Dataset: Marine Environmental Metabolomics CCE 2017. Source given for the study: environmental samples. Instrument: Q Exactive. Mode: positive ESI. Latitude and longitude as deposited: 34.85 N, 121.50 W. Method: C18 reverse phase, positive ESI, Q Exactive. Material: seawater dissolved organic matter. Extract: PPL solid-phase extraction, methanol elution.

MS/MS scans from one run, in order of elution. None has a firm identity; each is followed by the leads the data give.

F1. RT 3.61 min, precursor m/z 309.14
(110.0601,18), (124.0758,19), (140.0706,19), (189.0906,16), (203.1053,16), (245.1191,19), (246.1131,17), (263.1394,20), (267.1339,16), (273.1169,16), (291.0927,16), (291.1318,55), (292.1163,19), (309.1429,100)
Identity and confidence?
Fragments with one fitting formula: 124.0758 C7H10NO+, 110.0601 C6H8NO+. No formula scored well. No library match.

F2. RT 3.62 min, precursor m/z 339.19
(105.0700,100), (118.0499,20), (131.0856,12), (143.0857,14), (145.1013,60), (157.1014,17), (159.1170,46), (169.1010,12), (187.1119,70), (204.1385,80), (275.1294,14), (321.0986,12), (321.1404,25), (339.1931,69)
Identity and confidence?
Fragments with one fitting formula: 169.1010 C13H13+, 143.0857 C11H11+, 131.0856 C10H11+, 118.0499 C4H8NO3+, 105.0700 C8H9+. No formula scored well. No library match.

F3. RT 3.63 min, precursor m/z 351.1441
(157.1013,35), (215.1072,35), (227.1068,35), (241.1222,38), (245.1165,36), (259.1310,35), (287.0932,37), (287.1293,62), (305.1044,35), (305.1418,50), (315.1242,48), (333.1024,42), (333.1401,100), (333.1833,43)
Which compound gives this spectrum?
No formula scored well. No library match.
